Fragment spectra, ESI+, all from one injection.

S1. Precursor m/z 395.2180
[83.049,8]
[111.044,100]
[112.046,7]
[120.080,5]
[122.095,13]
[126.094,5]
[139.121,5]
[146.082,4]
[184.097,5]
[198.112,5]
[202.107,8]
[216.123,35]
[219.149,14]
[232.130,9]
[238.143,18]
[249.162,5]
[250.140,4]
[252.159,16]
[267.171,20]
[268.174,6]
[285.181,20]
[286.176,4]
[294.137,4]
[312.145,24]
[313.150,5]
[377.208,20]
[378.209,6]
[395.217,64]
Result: Likely formula C20H30N2O6 ([M+H]+, ion C20H31N2O6+). Confidence 0.89. RT = 175 s.
Peak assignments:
  m/z 395.217 C20H31N2O6+ precursor
  m/z 377.208 C20H29N2O5+
  m/z 312.145 C18H20N2O3+•
  m/z 285.181 C14H25N2O4+
  m/z 267.171 C14H23N2O3+
  m/z 252.159 C14H22NO3+
  m/z 249.162 C19H21+
  m/z 238.143 C13H20NO3+
  m/z 219.149 C13H19N2O+
  m/z 216.123 C10H18NO4+
  m/z 202.107 C9H16NO4+
  m/z 198.112 C10H16NO3+
  m/z 184.097 C9H14NO3+
  m/z 120.080 C8H10N+
  m/z 111.044 C6H7O2+
  m/z 83.049 C5H7O+

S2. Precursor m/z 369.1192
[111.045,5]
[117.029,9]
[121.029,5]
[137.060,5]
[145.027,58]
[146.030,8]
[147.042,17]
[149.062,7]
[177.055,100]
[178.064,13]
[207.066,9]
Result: Likely formula C17H20O9 ([M+H]+, ion C17H21O9+). A better scan would help confirm this. Confidence 0.74. RT = 205 s.
Peak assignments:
  m/z 207.066 C11H11O4+
  m/z 177.055 C10H9O3+
  m/z 145.027 C9H5O2+
  m/z 137.060 C8H9O2+
  m/z 121.029 C7H5O2+
Candidates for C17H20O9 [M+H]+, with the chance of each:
  0.30 Methyl chlorogenate, COC(=O)C1(O)CC(O)C(O)C(OC(=O)C=Cc2ccc(O)c(O)c2)C1
  0.08 Methyl-4-O-caffeoylquinate, COC(=O)C1(O)CC(O)C(OC(=O)C=Cc2ccc(O)c(O)c2)C(O)C1
  0.05 3-O-caffeoyl-1-methylquinic acid, COC1(C(=O)O)CC(O)C(O)C(OC(=O)C=Cc2ccc(O)c(O)c2)C1
  0.57 something else

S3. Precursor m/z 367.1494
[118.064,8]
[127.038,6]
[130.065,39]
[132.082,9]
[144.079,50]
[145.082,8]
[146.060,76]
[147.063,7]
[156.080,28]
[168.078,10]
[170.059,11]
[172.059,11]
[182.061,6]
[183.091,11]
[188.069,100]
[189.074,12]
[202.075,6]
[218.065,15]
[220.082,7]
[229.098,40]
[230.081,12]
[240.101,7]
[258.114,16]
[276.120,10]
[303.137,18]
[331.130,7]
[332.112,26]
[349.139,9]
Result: Likely 1-beta-D-Glucopyranosyl-L-tryptophan, NC(Cc1cn(C2OC(CO)C(O)C(O)C2O)c2ccccc12)C(=O)O (C17H22N2O7, [M+H]+). Class: Nucleoside and nucleotide analogues. Confidence 0.71. RT = 52 s.
Peak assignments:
  m/z 349.139 C17H21N2O6+
  m/z 332.112 C17H18NO6+
  m/z 331.130 C17H19N2O5+
  m/z 240.101 C15H14NO2+
  m/z 230.081 C13H12NO3+
  m/z 229.098 C13H13N2O2+
  m/z 220.082 C8H14NO6+
  m/z 218.065 C8H12NO6+
  m/z 188.069 C11H10NO2+
  m/z 183.091 C12H11N2+
  m/z 182.061 C12H8NO+
  m/z 170.059 C11H8NO+
  m/z 168.078 C9H12O3+•
  m/z 156.080 C11H10N+
  m/z 146.060 C9H8NO+
  m/z 130.065 C9H8N+ indolylmethyl (quinolinium)
  m/z 118.064 C8H8N+
Candidates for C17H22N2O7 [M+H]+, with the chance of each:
  0.71 1-beta-D-Glucopyranosyl-L-tryptophan, NC(Cc1cn(C2OC(CO)C(O)C(O)C2O)c2ccccc12)C(=O)O
  0.09 Tryptophan 2-C-mannoside, NC(Cc1c(C2OC(CO)C(O)C(O)C2O)[nH]c2ccccc12)C(=O)O
  0.20 something else

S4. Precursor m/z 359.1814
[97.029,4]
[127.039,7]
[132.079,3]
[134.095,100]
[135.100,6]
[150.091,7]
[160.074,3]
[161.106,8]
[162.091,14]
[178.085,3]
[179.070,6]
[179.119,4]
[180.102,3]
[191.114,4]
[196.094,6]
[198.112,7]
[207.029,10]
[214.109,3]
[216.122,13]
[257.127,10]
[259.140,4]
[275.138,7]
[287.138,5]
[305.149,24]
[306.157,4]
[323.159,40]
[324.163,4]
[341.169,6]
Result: Likely formula C16H26N2O7 ([M+H]+, ion C16H27N2O7+). Confidence 0.82. RT = 37 s.
Peak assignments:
  m/z 341.169 C16H25N2O6+
  m/z 323.159 C16H23N2O5+
  m/z 305.149 C16H21N2O4+
  m/z 287.138 C16H19N2O3+
  m/z 275.138 C15H19N2O3+
  m/z 257.127 C15H17N2O2+
  m/z 216.122 C10H18NO4+
  m/z 198.112 C10H16NO3+
  m/z 179.070 C10H11O3+
  m/z 162.091 C10H12NO+
  m/z 161.106 C10H13N2+
  m/z 150.091 C9H12NO+
  m/z 134.095 C9H12N+
  m/z 127.039 C6H7O3+
Candidates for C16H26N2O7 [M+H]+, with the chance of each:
  0.15 O=Cc1ccc(CO)n1CCCCNCC(=O)C(O)C(O)C(O)CO (in silico)
  0.85 something else

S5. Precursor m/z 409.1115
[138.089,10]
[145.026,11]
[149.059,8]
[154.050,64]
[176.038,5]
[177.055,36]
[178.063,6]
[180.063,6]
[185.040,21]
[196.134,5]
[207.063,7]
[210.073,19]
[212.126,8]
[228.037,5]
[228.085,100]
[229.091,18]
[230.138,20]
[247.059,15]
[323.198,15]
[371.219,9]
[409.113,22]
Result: Ion formula probably C17H22NaO10+. Another ion of the same compound would help confirm this. RT = 186 s

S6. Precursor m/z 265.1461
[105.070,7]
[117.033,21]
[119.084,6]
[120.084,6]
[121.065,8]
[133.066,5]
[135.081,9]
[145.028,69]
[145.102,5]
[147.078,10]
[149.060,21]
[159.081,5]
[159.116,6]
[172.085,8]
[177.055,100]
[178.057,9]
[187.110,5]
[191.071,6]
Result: Fragments with one fitting formula: 159.116 C12H15+, 105.070 C8H9+. No formula scored well. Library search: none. RT = 98 s

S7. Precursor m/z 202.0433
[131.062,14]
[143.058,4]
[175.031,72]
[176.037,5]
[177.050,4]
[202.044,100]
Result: Tentatively Thiabendazole, c1ccc2[nH]c(-c3cscn3)nc2c1 (C10H7N3S, [M+H]+). The call may need more than this one scan. Confidence 0.56. RT = 126 s.
Peak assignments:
  m/z 202.044 C10H8N3S+ precursor
  m/z 175.031 C9H7N2S+
Candidates, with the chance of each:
  0.56 Thiabendazole, c1ccc2[nH]c(-c3cscn3)nc2c1 as [M+H]+
  0.05 4-(3H-benzimidazol-1-ium-1-yl)-1,3-thiazole, c1ccc2c(c1)[nH]c[n+]2-c1cscn1 as [M+H]+
  0.39 something else

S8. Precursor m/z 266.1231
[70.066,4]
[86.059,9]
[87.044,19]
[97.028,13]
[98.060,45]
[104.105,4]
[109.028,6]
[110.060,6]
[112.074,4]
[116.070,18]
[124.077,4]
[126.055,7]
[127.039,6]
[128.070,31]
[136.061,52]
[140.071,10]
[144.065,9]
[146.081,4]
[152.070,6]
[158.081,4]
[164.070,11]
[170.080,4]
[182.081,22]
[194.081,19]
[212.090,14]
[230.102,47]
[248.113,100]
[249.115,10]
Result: Likely formula C10H19NO7 ([M+H]+, ion C10H20NO7+). Confidence 0.86. RT = 17 s.
Peak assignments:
  m/z 248.113 C10H18NO6+
  m/z 230.102 C10H16NO5+
  m/z 212.090 C10H14NO4+
  m/z 194.081 C10H12NO3+
  m/z 182.081 C9H12NO3+
  m/z 164.070 C9H10NO2+
  m/z 152.070 C8H10NO2+
  m/z 146.081 C6H12NO3+
  m/z 144.065 C6H10NO3+
  m/z 140.071 C7H10NO2+
  m/z 128.070 C6H10NO2+
  m/z 127.039 C6H7O3+
  m/z 126.055 C6H8NO2+
  m/z 116.070 C5H10NO2+
  m/z 110.060 C6H8NO+
  m/z 109.028 C6H5O2+
  m/z 98.060 C5H8NO+
  m/z 97.028 C5H5O2+
  m/z 87.044 C4H7O2+
  m/z 86.059 C4H8NO+
Candidates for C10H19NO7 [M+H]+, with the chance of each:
  0.19 1-[(3-carboxypropyl)amino]-1-deoxy-fructofuranose, O=C(O)CCCNCC1(O)OC(CO)C(O)C1O
  0.07 O=C(O)CCCNCC1(O)OCC(O)C(O)C1O
  0.04 O=CC(NCCCC(=O)O)C(O)C(O)C(O)CO (in silico)
  0.04 O=C(O)CCCNC1C(O)OC(CO)C(O)C1O
  0.66 something else

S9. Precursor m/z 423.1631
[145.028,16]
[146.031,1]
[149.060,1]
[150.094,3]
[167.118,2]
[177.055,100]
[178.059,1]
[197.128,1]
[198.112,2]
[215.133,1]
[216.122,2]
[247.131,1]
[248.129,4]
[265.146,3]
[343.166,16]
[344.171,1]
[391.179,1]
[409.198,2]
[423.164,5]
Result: Ion formula probably C19H28NaO9+. Another ion of the same compound would help confirm this. Confidence 0.66. RT = 119 s.
Peak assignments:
  m/z 423.164 C19H28NaO9+ precursor
  m/z 177.055 C10H9O3+
  m/z 145.028 C9H5O2+

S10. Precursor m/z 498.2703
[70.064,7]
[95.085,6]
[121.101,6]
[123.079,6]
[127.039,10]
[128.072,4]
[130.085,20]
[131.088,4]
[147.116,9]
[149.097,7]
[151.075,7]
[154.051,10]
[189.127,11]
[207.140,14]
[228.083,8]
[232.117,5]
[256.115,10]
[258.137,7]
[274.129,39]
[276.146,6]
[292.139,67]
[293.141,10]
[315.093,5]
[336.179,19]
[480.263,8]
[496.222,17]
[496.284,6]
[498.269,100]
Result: Fragments with one fitting formula: 147.116 C11H15+, 127.039 C6H7O3+, 121.101 C9H13+, 95.085 C7H11+. No formula scored well. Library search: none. RT = 204 s

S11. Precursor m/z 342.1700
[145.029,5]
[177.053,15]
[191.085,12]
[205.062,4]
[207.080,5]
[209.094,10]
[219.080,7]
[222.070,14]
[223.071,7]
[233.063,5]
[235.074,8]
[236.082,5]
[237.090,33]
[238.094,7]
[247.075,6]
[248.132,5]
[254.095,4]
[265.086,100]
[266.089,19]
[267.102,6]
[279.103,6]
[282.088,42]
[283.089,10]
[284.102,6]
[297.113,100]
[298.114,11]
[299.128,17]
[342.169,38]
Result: Composition C20H24NO4+; not identified further. Class: Aporphines. Confidence 1.00. RT = 199 s.
Peak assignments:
  m/z 342.169 C20H24NO4+ precursor
  m/z 299.128 C18H19O4+
  m/z 297.113 C18H17O4+
  m/z 282.088 C17H14O4+•
  m/z 267.102 C17H15O3+
  m/z 265.086 C17H13O3+
  m/z 247.075 C17H11O2+
  m/z 237.090 C16H13O2+
  m/z 207.080 C15H11O+
  m/z 191.085 C15H11+
Candidates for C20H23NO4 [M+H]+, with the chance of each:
  0.30 Magnoflorine, COc1cc2c3c(c1[O-])-c1c(ccc(OC)c1O)CC3[N+](C)(C)CC2
  0.70 something else

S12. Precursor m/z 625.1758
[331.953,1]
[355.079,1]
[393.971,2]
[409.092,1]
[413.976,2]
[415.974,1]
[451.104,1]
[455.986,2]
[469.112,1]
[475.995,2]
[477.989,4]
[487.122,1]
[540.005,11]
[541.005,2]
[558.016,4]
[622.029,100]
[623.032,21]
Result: Composition C28H33O16+; not identified further. Some main peaks are unassigned, so the spectrum may be mixed. RT = 208 s

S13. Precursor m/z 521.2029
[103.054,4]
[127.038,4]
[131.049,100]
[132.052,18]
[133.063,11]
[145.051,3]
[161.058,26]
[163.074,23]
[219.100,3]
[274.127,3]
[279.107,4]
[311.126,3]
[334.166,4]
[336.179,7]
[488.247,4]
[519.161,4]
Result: No formula scored well. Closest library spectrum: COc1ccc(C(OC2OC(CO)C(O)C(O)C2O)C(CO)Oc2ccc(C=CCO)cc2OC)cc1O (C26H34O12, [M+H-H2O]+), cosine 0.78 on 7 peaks; too weak to name it. RT = 198 s

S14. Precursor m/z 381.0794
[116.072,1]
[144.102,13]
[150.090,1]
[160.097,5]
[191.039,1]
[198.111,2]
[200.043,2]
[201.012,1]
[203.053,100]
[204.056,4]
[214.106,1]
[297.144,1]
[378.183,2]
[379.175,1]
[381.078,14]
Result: Ion formula probably C15H18NaO10+. A better scan would help confirm this. Confidence 0.76. RT = 16 s.
Peak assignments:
  m/z 381.078 C15H18NaO10+ precursor
  m/z 203.053 C6H12NaO6+

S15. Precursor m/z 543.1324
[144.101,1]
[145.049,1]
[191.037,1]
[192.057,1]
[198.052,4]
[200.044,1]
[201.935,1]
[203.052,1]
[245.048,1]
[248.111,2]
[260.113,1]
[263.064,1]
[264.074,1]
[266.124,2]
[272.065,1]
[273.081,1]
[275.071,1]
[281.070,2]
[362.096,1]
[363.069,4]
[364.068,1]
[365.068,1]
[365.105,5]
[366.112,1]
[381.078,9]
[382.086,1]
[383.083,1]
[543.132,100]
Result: Likely formula C21H28O15 ([M+Na]+, ion C21H28NaO15+). Confidence 0.75. RT = 15 s.
Peak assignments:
  m/z 543.132 C21H28NaO15+ precursor
  m/z 381.078 C15H18NaO10+
  m/z 365.105 C12H22NaO11+
  m/z 365.068 C11H18NaO12+
  m/z 363.069 C15H16NaO9+
  m/z 275.071 C18H11O3+
  m/z 273.081 C8H17O10+
  m/z 203.052 C6H12NaO6+
  m/z 198.052 C9H10O5+•
  m/z 192.057 C14H8O+•
  m/z 145.049 C6H9O4+

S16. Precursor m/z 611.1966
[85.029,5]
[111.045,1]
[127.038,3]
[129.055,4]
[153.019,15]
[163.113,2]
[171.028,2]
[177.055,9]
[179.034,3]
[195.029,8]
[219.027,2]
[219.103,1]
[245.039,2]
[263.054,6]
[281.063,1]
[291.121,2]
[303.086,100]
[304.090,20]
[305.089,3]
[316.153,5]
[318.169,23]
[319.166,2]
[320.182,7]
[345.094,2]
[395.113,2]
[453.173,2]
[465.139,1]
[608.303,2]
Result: Tentatively Hesperidin, COc1ccc(C2CC(=O)c3c(O)cc(OC4OC(COC5OC(C)C(O)C(O)C5O)C(O)C(O)C4O)cc3O2)cc1O or a related isomer (C28H34O15, [M+H]+). Class: Flavonoids. Confidence 0.50. RT = 219 s.
Peak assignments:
  m/z 303.086 C16H15O6+
  m/z 263.054 C13H11O6+
  m/z 195.029 C9H7O5+
  m/z 177.055 C10H9O3+
  m/z 153.019 C7H5O4+
  m/z 85.029 C4H5O2+
Candidates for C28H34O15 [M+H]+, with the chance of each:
  0.50 Hesperidin, COc1ccc(C2CC(=O)c3c(O)cc(OC4OC(COC5OC(C)C(O)C(O)C5O)C(O)C(O)C4O)cc3O2)cc1O
  0.15 Neohesperidin, COc1ccc(C2CC(=O)c3c(O)cc(OC4OC(CO)C(O)C(O)C4OC4OC(C)C(O)C(O)C4O)cc3O2)cc1O
  0.35 something else

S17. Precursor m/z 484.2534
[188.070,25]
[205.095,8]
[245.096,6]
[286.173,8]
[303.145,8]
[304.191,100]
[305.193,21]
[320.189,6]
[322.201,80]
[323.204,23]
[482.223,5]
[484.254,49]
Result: Likely formula C24H37NO9 ([M+H]+, ion C24H38NO9+). Confidence 0.88. RT = 49 s.
Peak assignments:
  m/z 484.254 C24H38NO9+ precursor
  m/z 322.201 C18H28NO4+
  m/z 304.191 C18H26NO3+
  m/z 245.096 C18H13O+
  m/z 188.070 C11H10NO2+

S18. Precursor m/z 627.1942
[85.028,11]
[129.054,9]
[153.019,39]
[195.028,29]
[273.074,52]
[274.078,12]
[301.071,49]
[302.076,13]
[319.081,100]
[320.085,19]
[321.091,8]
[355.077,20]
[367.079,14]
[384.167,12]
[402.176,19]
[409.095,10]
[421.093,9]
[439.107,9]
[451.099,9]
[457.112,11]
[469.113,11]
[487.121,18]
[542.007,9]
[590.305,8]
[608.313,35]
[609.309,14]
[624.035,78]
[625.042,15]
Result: Likely formula C28H34O16 ([M+H]+, ion C28H35O16+). RT = 205 s

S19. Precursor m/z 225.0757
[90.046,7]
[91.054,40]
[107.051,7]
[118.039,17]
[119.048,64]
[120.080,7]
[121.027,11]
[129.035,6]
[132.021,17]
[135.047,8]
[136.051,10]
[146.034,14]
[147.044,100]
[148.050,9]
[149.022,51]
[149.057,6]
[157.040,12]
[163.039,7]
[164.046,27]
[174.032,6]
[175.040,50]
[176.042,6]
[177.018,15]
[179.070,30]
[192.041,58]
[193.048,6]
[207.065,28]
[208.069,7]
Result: Tentatively Sinapic acid, COc1cc(C=CC(=O)O)cc(OC)c1O (C11H12O5, [M+H]+). Class: Cinnamic acids and derivatives. Confidence 0.55. RT = 185 s.
Peak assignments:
  m/z 207.065 C11H11O4+
  m/z 192.041 C10H8O4+•
  m/z 179.070 C10H11O3+
  m/z 177.018 C9H5O4+
  m/z 164.046 C9H8O3+•
  m/z 163.039 C9H7O3+
  m/z 147.044 C9H7O2+
  m/z 136.051 C8H8O2+•
  m/z 119.048 C8H7O+
  m/z 91.054 C7H7+
Candidates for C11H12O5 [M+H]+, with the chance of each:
  0.55 Sinapic acid, COc1cc(C=CC(=O)O)cc(OC)c1O
  0.08 3-(3-hydroxy-4,5-dimethoxyphenyl)prop-2-enoic acid, COc1cc(C=CC(=O)O)cc(O)c1OC
  0.37 something else

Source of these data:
Source given for the study: food metagenome
MS platform: maXis
Sample metadata: extract: ethanol-water (19:1); material: Other_vegetables_spices_mix_NFS; method: C18 reverse phase UHPLC, ESI positive, Bruker maXis impact HD; setting: solid material, frozen; food category: food_source_plant
Title: GFOP - Food - Beverage - Data set 1
Keywords: GFOP, Food, Beverage, FoodOmics, untargeted metabolomics
